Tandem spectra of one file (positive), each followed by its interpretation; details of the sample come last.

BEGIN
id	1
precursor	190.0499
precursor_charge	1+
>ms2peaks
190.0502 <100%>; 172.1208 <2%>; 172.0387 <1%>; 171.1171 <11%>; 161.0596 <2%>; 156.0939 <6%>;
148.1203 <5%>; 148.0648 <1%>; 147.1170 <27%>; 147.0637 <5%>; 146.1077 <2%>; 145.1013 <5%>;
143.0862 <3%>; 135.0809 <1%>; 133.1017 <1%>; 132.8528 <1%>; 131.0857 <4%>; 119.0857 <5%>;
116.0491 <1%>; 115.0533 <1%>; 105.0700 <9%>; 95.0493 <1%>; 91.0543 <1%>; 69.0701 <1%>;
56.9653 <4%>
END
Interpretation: Tentative composition C10H8NO3+. This spectrum alone may not be enough to confirm it. Observed at 1.0 min.

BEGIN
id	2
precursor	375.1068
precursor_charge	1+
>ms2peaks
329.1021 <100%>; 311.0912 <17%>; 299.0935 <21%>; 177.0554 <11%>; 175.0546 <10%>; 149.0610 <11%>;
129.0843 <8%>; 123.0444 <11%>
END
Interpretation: Tentative composition C19H19O8+. (p = 0.88). Observed at 1.0 min.
Annotated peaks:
329.1021 C18H17O6+ (loss of CH2O2)
311.0912 C18H15O5+ (loss of CH2O2 + H2O)
177.0554 C10H9O3+
123.0444 C7H7O2+
Candidates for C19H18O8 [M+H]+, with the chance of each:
0.10 6-Deoxyclitoracetal, COc1cc(O)c2c(c1)OC1COc3cc(OC)c(OC)cc3C1(O)C2=O
0.90 not listed

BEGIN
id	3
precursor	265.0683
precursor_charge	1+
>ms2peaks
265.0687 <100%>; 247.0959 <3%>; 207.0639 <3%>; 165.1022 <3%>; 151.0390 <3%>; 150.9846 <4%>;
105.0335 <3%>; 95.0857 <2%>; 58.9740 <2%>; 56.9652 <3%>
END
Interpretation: Tentative composition C11H14NaO6+. Another ion of the same compound would help confirm this. Observed at 1.1 min.

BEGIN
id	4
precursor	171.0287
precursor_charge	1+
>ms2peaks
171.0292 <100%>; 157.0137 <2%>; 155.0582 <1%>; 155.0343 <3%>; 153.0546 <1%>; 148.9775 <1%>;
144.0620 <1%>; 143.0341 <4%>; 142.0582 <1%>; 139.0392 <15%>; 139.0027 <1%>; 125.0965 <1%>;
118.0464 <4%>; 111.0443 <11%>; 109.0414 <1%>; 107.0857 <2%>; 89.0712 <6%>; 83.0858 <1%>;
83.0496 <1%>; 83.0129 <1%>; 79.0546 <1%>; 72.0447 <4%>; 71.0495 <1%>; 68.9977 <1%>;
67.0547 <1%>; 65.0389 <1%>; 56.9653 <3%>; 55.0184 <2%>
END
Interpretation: C7H7O5+; most likely C7H6O5 as [M+H]+. No structure assigned. Observed at 1.0 min.

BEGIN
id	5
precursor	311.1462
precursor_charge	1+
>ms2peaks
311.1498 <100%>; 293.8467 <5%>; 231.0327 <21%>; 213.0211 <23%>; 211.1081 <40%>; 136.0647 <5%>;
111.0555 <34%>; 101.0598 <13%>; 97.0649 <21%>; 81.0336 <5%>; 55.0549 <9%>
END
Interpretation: By mass alone: 111.0555 C5H7N2O+, 101.0598 C5H9O2+, 97.0649 C6H9O+, 81.0336 C5H5O+, 55.0549 C4H7+. Observed at 1.0 min.

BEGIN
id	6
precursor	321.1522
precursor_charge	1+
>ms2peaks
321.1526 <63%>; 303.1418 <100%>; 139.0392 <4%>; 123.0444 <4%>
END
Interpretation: Tentative composition C12H26NaO8+. This scan alone may not settle the call. (p = 0.81). Observed at 1.0 min.
Annotated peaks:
321.1526 precursor
303.1418 C12H24NaO7+ (loss of H2O)
139.0392 C7H7O3+
123.0444 C7H7O2+

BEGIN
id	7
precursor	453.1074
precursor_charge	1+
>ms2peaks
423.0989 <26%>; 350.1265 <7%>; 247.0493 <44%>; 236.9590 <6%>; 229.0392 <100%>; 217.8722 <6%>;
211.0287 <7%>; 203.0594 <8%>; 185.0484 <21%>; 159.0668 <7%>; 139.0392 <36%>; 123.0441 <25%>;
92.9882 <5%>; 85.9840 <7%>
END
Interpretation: Neutral losses: CH2O to 423.0989. By mass alone: 159.0668 C8H7N4+, 139.0392 C7H7O3+, 123.0441 C7H7O2+. Tentative formulas, best first: C18H21N4O8S+, score 0.39. Observed at 1.2 min.

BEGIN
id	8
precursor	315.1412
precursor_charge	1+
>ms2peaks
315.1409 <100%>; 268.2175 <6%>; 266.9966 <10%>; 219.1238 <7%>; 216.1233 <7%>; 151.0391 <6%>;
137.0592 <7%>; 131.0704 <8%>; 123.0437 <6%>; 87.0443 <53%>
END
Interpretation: Tentative composition C13H24NaO7+. Another ion of the same compound would help confirm this. (p = 0.80). Observed at 1.2 min.
Annotated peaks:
315.1409 precursor
219.1238 C10H19O5+ (loss of C3H5NaO2)
151.0391 C8H7O3+
137.0592 C8H9O2+
131.0704 C6H11O3+
123.0437 C7H7O2+
87.0443 C4H7O2+

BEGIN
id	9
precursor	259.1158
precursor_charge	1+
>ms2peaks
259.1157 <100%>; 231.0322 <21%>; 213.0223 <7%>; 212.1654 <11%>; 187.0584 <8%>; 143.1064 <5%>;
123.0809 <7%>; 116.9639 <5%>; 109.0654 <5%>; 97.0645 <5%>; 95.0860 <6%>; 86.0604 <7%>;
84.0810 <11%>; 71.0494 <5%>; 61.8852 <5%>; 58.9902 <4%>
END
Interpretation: By mass alone: 123.0809 C8H11O+, 109.0654 C7H9O+, 95.0860 C7H11+, 86.0604 C4H8NO+, 84.0810 C5H10N+, 71.0494 C4H7O+. Often a marker: 84.0810 (lysine or pipecolate immonium); isomers are possible. Observed at 1.1 min.

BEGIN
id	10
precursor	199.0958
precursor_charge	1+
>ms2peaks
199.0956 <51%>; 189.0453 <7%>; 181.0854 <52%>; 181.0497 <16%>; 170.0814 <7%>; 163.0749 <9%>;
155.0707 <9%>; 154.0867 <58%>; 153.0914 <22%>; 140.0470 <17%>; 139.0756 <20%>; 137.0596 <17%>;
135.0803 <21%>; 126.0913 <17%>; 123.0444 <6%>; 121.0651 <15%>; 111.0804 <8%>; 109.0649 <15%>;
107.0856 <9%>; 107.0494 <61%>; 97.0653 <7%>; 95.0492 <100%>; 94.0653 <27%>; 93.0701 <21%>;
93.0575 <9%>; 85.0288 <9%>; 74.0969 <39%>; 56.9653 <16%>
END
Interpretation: C10H15O4+; most likely C10H14O4 as [M+H]+. No structure assigned. This scan alone may not settle the call. (p = 0.80). Observed at 1.2 min.
Annotated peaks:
199.0956 precursor
181.0854 C10H13O3+ (loss of H2O)
163.0749 C10H11O2+ (loss of 2 H2O)
155.0707 C8H11O3+ (loss of C2H4O)
153.0914 C9H13O2+ (loss of CH2O2)
140.0470 C7H8O3+•
139.0756 C8H11O2+ (loss of C2H4O2)
137.0596 C8H9O2+ (loss of C2H6O2)
135.0803 C9H11O+ (loss of CH2O2 + H2O)
123.0444 C7H7O2+ (loss of C3H8O2)
121.0651 C8H9O+ (loss of C2H6O3)
111.0804 C7H11O+ (loss of C3H4O3)
109.0649 C7H9O+ (loss of C3H6O3)
107.0856 C8H11+ (loss of C2H4O4)
107.0494 C7H7O+ (loss of C3H8O3)
97.0653 C6H9O+
95.0492 C6H7O+
93.0701 C7H9+
85.0288 C4H5O2+
Candidates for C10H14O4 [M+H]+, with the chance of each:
0.28 1-(2-methyl-5-oxooxolan-2-yl)pentane-1,4-dione, CC(=O)CCC(=O)C1(C)CCC(=O)O1
0.05 2-(3-carboxy-2-hydroxypropyl)-3-methyl-2-cyclopentenone, CC1=C(CC(O)CC(=O)O)C(=O)CC1
0.03 Stagonolide d, CC1OC(=O)CCC(O)C=CC2OC12
0.64 not listed

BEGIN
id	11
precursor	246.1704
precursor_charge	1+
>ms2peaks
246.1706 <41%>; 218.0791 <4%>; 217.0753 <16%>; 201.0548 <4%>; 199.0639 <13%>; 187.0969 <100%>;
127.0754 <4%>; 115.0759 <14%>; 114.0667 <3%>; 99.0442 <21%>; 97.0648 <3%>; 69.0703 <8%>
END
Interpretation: C12H24NO4+; most likely C12H24NO4 as [M]+. No structure assigned. Likely class: Organonitrogen compounds. (p = 0.86). Observed at 1.0 min.
Annotated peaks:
246.1706 precursor
187.0969 C9H15O4+ (loss of C3H9N)
115.0759 C6H11O2+
99.0442 C5H7O2+
69.0703 C5H9+

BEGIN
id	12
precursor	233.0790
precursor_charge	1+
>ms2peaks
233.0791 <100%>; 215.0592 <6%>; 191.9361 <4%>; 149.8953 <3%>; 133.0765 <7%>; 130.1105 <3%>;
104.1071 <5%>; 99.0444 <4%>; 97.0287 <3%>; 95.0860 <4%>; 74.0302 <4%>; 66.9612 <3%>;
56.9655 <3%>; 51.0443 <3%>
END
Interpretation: Tentative composition C11H14NaO4+. This scan alone may not settle the call. Observed at 1.0 min.

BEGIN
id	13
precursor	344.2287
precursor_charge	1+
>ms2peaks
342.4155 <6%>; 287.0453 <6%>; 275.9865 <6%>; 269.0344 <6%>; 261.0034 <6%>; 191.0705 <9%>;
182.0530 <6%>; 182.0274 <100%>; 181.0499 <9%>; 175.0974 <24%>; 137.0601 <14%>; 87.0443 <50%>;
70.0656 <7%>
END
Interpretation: Tentative composition C14H34NO8+. This scan alone may not settle the call. Observed at 1.1 min.

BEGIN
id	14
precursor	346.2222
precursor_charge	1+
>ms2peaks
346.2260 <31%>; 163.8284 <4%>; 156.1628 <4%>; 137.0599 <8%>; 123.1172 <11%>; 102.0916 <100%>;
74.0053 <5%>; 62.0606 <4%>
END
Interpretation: Tentative composition C17H32NO6+. (p = 0.66). Observed at 1.1 min.
Annotated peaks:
346.2260 precursor
137.0599 C8H9O2+
123.1172 C9H15+
102.0916 C5H12NO+
62.0606 C2H8NO+

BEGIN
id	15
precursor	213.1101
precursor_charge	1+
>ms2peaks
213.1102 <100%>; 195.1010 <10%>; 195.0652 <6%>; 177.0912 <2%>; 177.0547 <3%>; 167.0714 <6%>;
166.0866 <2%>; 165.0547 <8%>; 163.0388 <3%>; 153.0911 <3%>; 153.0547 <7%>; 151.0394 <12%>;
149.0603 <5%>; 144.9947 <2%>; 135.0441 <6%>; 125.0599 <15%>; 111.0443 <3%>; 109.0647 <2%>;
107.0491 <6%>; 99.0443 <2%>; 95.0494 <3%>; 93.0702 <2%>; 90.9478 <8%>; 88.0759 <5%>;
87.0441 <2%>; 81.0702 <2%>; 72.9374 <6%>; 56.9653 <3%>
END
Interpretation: Neutral losses: H2O to 195.1010. By mass alone: 153.0547 C8H9O3+, 107.0491 C7H7O+, 88.0759 C4H10NO+, 87.0441 C4H7O2+. Observed at 1.0 min.

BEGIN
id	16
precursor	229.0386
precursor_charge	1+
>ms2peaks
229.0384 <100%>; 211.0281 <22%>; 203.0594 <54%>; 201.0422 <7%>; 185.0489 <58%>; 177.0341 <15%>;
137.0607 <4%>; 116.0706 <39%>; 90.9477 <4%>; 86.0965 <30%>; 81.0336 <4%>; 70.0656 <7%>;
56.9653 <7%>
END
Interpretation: Likely metal adduct ion. This scan alone may not settle the call. (p = 0.70). Observed at 1.2 min.

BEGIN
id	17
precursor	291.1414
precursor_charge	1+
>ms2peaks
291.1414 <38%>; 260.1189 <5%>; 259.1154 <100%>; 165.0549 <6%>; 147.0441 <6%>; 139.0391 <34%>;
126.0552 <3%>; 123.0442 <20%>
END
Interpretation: Tentative composition C11H24NaO7+. Another ion of the same compound would help confirm this. (p = 0.59). Observed at 1.1 min.
Annotated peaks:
291.1414 precursor
259.1154 C10H20NaO6+ (loss of CH4O)
139.0391 C7H7O3+
123.0442 C7H7O2+

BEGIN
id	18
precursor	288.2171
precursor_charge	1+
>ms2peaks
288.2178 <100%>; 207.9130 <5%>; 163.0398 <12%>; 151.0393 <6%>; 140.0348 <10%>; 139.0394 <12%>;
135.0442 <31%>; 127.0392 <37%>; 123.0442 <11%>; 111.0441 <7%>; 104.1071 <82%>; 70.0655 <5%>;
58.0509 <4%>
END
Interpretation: Tentative composition C15H30NO4+. (p = 0.61). Observed at 1.2 min.
Annotated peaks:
288.2178 precursor
139.0394 C7H7O3+
135.0442 C8H7O2+
127.0392 C6H7O3+
123.0442 C7H7O2+
111.0441 C6H7O2+
104.1071 C5H14NO+
70.0655 C4H8N+

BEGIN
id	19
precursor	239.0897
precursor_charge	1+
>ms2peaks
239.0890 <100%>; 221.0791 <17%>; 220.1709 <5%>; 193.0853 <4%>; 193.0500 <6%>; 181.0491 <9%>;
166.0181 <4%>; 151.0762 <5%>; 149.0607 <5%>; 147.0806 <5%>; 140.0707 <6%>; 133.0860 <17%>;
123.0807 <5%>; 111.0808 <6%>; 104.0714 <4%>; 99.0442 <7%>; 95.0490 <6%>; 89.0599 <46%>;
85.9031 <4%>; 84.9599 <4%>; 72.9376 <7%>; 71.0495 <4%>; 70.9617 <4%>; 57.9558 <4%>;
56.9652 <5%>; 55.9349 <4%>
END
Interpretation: C10H16NaO5+; most likely C10H16O5 as [M+Na]+. No structure assigned. This scan alone may not settle the call. (p = 0.85). Observed at 1.1 min.
Annotated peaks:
239.0890 precursor
221.0791 C10H14NaO4+ (loss of H2O)
151.0762 C9H11O2+ (loss of CH5NaO3)
149.0607 C9H9O2+ (loss of CH7NaO3)
147.0806 C10H11O+ (loss of H5NaO4)
133.0860 C6H13O3+
123.0807 C8H11O+
111.0808 C7H11O+
99.0442 C5H7O2+
95.0490 C6H7O+
89.0599 C4H9O2+
71.0495 C4H7O+

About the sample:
Organism: Homo sapiens
MS platform: Q Exactive
Swab type: S2
Material: feces
Method: C18 RP-UHPLC Q Exactive positive
Extract: 90% methanol
Data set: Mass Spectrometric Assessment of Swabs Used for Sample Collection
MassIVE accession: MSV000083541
